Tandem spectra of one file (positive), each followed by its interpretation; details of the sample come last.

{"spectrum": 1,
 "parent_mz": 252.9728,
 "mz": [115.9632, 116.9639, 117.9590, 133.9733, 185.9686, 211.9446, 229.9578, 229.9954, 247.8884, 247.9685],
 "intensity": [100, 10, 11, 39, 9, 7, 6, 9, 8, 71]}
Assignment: Reads as inorganic or metal-containing ion. Observed at 758 s.

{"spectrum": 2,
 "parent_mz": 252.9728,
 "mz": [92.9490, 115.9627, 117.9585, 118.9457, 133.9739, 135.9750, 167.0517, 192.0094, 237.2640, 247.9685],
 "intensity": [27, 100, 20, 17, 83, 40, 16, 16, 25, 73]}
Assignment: Reads as inorganic or metal-containing ion. A better scan would help confirm this. Observed at 751 s.

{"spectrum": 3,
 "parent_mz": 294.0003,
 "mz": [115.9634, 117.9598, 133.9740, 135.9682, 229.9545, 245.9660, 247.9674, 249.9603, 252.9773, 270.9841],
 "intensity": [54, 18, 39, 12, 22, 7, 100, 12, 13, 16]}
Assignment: Reads as inorganic or metal-containing ion. Observed at 754 s.

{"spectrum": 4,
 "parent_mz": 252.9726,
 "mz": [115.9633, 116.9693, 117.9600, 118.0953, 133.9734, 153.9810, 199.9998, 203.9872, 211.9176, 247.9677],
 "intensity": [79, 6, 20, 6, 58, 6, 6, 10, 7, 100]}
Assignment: Reads as inorganic or metal-containing ion. Observed at 753 s.

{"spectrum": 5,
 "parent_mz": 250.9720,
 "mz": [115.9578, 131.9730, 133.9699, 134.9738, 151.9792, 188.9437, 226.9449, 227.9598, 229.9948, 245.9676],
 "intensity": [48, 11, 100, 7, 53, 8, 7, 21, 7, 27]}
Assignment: Reads as inorganic or metal-containing ion. Observed at 769 s.

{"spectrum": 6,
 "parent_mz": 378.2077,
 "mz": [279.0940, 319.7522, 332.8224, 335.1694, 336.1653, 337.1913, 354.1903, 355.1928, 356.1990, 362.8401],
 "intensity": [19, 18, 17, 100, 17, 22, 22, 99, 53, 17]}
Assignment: Formula: undetermined. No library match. Observed at 767 s.

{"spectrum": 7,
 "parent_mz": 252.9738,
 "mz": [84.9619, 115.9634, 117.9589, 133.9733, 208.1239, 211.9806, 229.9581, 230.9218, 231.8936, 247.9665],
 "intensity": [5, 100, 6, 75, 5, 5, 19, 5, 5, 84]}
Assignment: Reads as inorganic or metal-containing ion. Observed at 756 s.

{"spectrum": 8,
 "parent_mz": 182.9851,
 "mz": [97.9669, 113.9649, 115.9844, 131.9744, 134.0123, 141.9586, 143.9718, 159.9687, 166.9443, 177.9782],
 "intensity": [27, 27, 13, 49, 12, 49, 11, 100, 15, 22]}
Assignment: Reads as inorganic or metal-containing ion. Observed at 763 s.

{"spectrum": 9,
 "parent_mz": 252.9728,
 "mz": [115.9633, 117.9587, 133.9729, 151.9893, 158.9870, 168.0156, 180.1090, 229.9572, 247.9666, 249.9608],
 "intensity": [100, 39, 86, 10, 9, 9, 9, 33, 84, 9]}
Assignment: Reads as inorganic or metal-containing ion. Observed at 754 s.

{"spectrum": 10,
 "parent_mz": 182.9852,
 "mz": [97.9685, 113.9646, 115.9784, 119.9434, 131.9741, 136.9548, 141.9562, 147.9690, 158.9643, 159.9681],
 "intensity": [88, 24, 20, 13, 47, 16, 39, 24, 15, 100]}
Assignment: Reads as inorganic or metal-containing ion. Observed at 764 s.

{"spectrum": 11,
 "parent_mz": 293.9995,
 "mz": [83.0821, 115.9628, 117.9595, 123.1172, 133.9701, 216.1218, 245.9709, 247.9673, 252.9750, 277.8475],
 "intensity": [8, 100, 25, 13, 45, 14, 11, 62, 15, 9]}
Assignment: Reads as inorganic or metal-containing ion. Observed at 750 s.

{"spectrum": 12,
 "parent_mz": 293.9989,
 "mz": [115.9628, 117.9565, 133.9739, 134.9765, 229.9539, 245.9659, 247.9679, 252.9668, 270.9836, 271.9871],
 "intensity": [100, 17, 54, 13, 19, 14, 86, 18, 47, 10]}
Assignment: Reads as inorganic or metal-containing ion. Observed at 751 s.

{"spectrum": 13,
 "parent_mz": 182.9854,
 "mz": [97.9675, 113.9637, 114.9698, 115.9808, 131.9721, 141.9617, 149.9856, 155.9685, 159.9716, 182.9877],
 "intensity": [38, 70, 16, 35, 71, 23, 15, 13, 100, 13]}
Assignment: Reads as inorganic or metal-containing ion. Observed at 769 s.

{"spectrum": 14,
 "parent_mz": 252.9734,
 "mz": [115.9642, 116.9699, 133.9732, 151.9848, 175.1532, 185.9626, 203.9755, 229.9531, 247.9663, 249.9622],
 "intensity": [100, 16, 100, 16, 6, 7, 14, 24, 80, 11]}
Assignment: Reads as inorganic or metal-containing ion. Observed at 755 s.

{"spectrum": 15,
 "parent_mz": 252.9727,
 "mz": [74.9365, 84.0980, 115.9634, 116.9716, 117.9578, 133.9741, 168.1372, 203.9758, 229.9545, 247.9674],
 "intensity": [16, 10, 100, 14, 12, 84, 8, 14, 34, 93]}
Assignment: Reads as inorganic or metal-containing ion. Observed at 757 s.

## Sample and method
Species: Homo sapiens
Mass spectrometer: maXis
Material: feces (swab extract)
Extract: 90% ethanol
Method: RP C18 LC-MS/MS positive, maXis qTOF
Title: AMG 500 antibiotics 09222016
